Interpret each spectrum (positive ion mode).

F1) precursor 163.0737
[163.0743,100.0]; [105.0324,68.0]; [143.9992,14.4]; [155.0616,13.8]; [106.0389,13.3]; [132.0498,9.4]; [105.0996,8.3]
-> Likely formula C10H10O2 ([M+H]+, ion C10H11O2+). This scan alone may not settle the call. (p = 0.82). It comes off at 4.1 min.
Assigned peaks: 163.0743 precursor; 105.0324 C7H5O+ loss of C3H6O
Possible structures for C10H10O2 [M+H]+ (probability): 0.23 Benzoylacetone, CC(=O)CC(=O)c1ccccc1; 0.11 Allyl benzoate, C=CCOC(=O)c1ccccc1; 0.04 [6-(2-methoxyethenyl)cyclohexa-2,4-dien-1-ylidene]methanone, COC=CC1C=CC=CC1=C=O; 0.62 not listed

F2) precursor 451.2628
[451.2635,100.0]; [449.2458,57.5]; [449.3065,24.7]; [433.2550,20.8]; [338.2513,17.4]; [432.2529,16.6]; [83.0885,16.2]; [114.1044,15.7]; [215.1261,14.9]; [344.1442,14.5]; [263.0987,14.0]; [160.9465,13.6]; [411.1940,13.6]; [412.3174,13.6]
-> Losses from the precursor: H2O to 433.2550. It comes off at 4.2 min.

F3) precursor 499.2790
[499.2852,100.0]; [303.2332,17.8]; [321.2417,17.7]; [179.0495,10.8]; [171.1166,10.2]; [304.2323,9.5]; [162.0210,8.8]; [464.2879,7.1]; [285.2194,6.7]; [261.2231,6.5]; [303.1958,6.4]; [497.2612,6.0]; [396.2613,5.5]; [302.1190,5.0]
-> Likely formula C25H42N2O6S ([M+H]+, ion C25H43N2O6S+). This scan alone may not settle the call. (p = 0.79). It comes off at 4.4 min.
Assigned peaks: 499.2852 precursor; 304.2323 C16H34NO2S+; 171.1166 C13H15+; 162.0210 C5H8NO3S+

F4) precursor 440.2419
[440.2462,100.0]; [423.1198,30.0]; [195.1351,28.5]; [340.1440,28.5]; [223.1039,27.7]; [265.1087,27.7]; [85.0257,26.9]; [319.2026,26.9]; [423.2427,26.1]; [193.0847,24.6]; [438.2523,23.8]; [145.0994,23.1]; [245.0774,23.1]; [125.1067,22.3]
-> Best ion formula, uncertain: C23H38NO5S+. This scan alone may not settle the call. It comes off at 4.3 min.

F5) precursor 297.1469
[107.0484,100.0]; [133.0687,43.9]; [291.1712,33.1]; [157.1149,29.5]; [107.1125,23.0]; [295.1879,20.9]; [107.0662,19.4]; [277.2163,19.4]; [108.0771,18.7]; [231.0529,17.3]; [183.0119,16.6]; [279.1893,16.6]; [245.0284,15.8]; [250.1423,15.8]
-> The ion is C19H21O3+. This scan alone may not settle the call. Much of the strong signal is not assigned to this ion. It comes off at 4.4 min.

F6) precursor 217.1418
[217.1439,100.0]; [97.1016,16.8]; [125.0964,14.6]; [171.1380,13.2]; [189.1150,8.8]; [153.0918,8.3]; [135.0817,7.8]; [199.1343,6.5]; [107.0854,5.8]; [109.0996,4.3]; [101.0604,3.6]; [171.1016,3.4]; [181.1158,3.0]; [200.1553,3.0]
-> Best ion formula, uncertain: C11H21O4+. (p = 0.89). It comes off at 4.3 min.
Assigned peaks: 217.1439 precursor; 199.1343 C11H19O3+ loss of H2O; 171.1380 C10H19O2+ loss of CH2O2; 171.1016 C9H15O3+ loss of C2H6O; 153.0918 C9H13O2+ loss of C2H8O2; 135.0817 C9H11O+ loss of C2H10O3; 125.0964 C8H13O+ loss of C3H8O3; 109.0996 C8H13+; 107.0854 C8H11+; 101.0604 C5H9O2+; 97.1016 C7H13+
Possible structures for C11H20O4 [M+H]+ (probability): 0.21 azelaic acid monoethyl ester, CCOC(=O)CCCCCCCC(=O)O; 0.79 not listed

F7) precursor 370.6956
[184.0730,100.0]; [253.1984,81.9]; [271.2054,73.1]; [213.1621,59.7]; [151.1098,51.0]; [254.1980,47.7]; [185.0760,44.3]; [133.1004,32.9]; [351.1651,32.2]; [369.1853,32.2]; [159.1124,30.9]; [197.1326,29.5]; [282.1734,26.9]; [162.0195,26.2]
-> Unknown. It comes off at 4.0 min.

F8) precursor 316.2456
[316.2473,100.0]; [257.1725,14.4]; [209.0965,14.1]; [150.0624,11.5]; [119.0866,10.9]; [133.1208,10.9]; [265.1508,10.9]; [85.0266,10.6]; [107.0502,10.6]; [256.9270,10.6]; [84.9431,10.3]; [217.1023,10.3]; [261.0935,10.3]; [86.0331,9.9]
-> Best ion formula, uncertain: C17H34NO4+. This scan alone may not settle the call. It comes off at 4.4 min.

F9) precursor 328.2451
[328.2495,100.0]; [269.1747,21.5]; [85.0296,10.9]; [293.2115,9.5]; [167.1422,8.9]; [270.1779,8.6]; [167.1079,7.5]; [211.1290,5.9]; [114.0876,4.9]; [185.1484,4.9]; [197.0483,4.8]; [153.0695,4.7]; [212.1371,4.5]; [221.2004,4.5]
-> Best ion formula, uncertain: C18H34NO4+. This scan alone may not settle the call. It comes off at 4.5 min.

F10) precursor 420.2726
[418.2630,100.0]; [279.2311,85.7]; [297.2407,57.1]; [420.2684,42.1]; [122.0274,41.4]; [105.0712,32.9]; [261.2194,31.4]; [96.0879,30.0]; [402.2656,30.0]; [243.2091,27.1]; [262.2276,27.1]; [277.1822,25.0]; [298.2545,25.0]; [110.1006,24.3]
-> Best ion formula, uncertain: C21H40NO5S+. What was isolated is the M+2 isotope of that ion. (p = 0.62). It comes off at 4.3 min.

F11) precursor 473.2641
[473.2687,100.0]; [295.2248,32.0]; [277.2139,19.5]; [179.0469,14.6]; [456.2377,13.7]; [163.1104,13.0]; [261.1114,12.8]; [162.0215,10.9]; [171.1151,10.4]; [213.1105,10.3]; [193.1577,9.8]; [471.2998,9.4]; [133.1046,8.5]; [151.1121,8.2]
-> Ranked ion formulas (unconfirmed): C26H37N2O6+ (87% of fragment height). Assuming C26H37N2O6+: fragment formulas: 456.2377 C26H34NO6+, 193.1577 C13H21O+, 179.0469 C8H7N2O3+, 171.1151 C13H15+, 163.1104 C11H15O+, 151.1121 C10H15O+. Losses from the precursor: NH3 to 456.2377. It comes off at 4.1 min.

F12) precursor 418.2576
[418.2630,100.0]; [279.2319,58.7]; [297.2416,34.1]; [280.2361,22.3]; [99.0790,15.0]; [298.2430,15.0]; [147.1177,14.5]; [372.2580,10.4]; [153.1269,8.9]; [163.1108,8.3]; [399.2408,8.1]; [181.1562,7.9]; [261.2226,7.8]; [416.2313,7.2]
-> Likely formula C21H39NO5S ([M+H]+, ion C21H40NO5S+). This scan alone may not settle the call. (p = 0.92). It comes off at 4.3 min.
Assigned peaks: 418.2630 precursor; 372.2580 C20H38NO3S+ loss of CH2O2; 297.2416 C18H33O3+; 279.2319 C18H31O2+; 163.1108 C11H15O+; 153.1269 C10H17O+; 147.1177 C11H15+; 99.0790 C6H11O+

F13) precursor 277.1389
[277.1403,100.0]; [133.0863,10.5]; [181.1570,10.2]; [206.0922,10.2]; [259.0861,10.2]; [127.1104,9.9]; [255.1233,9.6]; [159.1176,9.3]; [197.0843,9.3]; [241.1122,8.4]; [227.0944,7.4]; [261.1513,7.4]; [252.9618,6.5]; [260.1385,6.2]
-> Best ion formula, uncertain: C14H22NaO4+. This ion alone may not settle the call. It comes off at 4.5 min.

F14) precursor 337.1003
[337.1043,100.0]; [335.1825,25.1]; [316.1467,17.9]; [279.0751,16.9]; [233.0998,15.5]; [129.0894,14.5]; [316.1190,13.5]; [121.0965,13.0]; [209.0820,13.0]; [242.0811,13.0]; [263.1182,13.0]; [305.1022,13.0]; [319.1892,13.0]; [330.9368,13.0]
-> Best ion formula, uncertain: C18H18NaO5+. This ion alone may not settle the call. It comes off at 4.3 min.

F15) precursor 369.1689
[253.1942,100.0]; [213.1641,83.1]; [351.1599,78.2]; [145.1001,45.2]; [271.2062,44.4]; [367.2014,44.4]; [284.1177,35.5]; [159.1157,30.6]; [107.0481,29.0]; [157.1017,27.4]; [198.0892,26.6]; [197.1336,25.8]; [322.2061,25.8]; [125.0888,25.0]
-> The ion is C19H29O5S+. This scan alone may not settle the call. Much of the strong signal is not assigned to this ion. It comes off at 4.1 min.

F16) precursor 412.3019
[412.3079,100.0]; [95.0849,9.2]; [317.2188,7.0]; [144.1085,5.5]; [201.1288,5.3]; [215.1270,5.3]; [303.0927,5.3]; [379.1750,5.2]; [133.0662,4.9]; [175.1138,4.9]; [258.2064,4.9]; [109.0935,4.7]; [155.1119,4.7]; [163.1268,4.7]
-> Best ion formula, uncertain: C23H42NO5+. This scan alone may not settle the call. It comes off at 4.4 min.

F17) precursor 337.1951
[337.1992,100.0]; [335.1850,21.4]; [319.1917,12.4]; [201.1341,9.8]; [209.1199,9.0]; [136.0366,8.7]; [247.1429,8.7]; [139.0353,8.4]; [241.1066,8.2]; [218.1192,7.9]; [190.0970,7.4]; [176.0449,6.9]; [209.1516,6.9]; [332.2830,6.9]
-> Best ion formula, uncertain: C15H25N6O3+. This scan alone may not settle the call. (p = 0.71). It comes off at 4.0 min.
Assigned peaks: 337.1992 precursor; 319.1917 C15H23N6O2+ loss of H2O; 201.1341 C8H17N4O2+; 190.0970 C10H12N3O+; 176.0449 C8H6N3O2+

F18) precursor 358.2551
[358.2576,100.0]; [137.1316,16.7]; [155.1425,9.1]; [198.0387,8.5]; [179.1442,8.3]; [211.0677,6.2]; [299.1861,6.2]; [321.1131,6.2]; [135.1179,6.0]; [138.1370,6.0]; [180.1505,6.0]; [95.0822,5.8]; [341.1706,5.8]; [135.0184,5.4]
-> Best ion formula, uncertain: C19H36NO5+. This scan alone may not settle the call. It comes off at 4.1 min.

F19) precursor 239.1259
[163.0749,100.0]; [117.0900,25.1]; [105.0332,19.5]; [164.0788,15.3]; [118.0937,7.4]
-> Likely formula C13H18O4 ([M+H]+, ion C13H19O4+). This scan alone may not settle the call. (p = 0.90). It comes off at 4.1 min.
Assigned peaks: 163.0749 C10H11O2+ loss of C3H8O2; 117.0900 C6H13O2+; 105.0332 C7H5O+
Possible structures for C13H18O4 [M+H]+ (probability): 0.34 1-(2-hydroxypropoxy)propan-2-yl benzoate, CC(O)COCC(C)OC(=O)c1ccccc1; 0.08 1-(1-hydroxypropan-2-yloxy)propan-2-yl benzoate, CC(CO)OCC(C)OC(=O)c1ccccc1; 0.58 not listed

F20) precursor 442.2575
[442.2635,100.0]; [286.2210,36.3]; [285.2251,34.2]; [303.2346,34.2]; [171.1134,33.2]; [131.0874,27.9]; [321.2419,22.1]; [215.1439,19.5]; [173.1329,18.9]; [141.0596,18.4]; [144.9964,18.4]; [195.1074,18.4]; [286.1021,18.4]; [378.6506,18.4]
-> Likely formula C23H39NO5S ([M+H]+, ion C23H40NO5S+). This scan alone may not settle the call. (p = 0.72). It comes off at 4.5 min.
Assigned peaks: 442.2635 precursor; 321.2419 C20H33O3+; 286.2210 C16H32NOS+; 285.2251 C17H33OS+; 215.1439 C15H19O+; 173.1329 C13H17+; 144.9964 C5H5O3S+

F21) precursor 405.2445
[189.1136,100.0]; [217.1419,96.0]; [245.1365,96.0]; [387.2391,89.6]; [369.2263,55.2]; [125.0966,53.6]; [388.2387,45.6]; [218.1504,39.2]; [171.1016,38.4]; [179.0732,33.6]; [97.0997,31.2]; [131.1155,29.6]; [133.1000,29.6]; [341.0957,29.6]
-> Best ion formula, uncertain: C20H37O8+. It comes off at 4.1 min.
Assigned peaks: 387.2391 C20H35O7+ loss of H2O; 369.2263 C20H33O6+ loss of 2 H2O; 245.1365 C12H21O5+; 217.1419 C11H21O4+; 189.1136 C9H17O4+; 171.1016 C9H15O3+; 133.1000 C10H13+; 125.0966 C8H13O+; 97.0997 C7H13+

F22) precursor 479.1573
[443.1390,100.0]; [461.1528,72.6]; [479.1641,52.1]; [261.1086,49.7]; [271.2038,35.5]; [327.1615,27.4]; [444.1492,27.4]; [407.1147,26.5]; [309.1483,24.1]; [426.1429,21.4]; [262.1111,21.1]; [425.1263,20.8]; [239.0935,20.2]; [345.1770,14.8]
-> Losses from the precursor: 2 H2O to 443.1390, 3 H2O to 425.1263. It comes off at 4.0 min.

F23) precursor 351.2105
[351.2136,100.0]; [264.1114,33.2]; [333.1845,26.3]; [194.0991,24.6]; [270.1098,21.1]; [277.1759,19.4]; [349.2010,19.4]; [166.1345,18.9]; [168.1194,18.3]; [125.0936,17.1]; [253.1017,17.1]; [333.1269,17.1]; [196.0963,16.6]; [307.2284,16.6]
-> Best ion formula, uncertain: C18H32NaO5+. This ion alone may not settle the call. Much of the strong signal is not assigned to this ion. It comes off at 4.4 min.

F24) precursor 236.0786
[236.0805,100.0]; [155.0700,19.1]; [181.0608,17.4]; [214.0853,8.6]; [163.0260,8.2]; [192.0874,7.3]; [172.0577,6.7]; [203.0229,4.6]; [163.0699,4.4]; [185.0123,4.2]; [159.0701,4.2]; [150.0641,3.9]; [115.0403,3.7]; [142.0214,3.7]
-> Losses from the precursor: CO2 to 192.0874. It comes off at 4.1 min.

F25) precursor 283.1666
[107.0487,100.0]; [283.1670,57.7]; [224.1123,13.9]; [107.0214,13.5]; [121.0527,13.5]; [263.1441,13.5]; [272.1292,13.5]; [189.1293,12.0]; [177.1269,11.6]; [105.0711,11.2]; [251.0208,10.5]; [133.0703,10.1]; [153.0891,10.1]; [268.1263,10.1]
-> Likely formula C19H22O2 ([M+H]+, ion C19H23O2+). This scan alone may not settle the call. (p = 0.73). It comes off at 4.4 min.
Assigned peaks: 283.1670 precursor; 189.1293 C13H17O+ loss of C6H6O; 177.1269 C12H17O+; 107.0487 C7H7O+; 105.0711 C8H9+

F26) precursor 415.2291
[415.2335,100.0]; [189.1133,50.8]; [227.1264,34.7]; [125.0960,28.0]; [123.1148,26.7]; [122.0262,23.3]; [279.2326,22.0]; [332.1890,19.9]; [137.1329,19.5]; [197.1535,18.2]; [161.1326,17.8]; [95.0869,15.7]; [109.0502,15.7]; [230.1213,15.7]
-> Best ion formula, uncertain: C21H35O8+. This scan alone may not settle the call. It comes off at 4.3 min.

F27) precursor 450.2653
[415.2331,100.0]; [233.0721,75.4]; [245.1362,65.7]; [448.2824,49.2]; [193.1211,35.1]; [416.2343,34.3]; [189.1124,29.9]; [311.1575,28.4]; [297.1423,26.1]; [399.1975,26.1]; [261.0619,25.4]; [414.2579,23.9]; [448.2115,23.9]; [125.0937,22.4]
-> The ion is C21H40NO9+. This scan alone may not settle the call. It comes off at 4.3 min.

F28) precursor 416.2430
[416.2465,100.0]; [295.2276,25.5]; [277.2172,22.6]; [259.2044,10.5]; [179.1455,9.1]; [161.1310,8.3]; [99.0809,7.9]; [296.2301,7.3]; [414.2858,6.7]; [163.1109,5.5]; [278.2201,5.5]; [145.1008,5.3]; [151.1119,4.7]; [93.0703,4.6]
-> Likely formula C21H37NO5S ([M+H]+, ion C21H38NO5S+). (p = 0.90). It comes off at 4.2 min.
Assigned peaks: 416.2465 precursor; 295.2276 C18H31O3+; 259.2044 C18H27O+; 163.1109 C11H15O+; 161.1310 C12H17+; 151.1119 C10H15O+; 145.1008 C11H13+; 99.0809 C6H11O+; 93.0703 C7H9+

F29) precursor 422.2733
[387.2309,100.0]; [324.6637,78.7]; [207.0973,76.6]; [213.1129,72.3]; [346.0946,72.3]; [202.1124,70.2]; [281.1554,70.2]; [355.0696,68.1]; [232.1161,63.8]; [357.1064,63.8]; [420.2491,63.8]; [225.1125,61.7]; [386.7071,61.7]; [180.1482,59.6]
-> Best ion formula, uncertain: C21H38F2NO5+. This scan alone may not settle the call. It comes off at 4.2 min.

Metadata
Organism or sample type: Homo sapiens
Mass spectrometer: maXis
Study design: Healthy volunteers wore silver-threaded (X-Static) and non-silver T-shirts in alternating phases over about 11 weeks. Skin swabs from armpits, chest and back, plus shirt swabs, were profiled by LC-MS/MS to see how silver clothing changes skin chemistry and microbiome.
Clinical group: healthy
Method: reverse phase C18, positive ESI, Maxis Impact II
Time: Week 4
Material: skin swab, armpit
Title: Lululemon clothes study
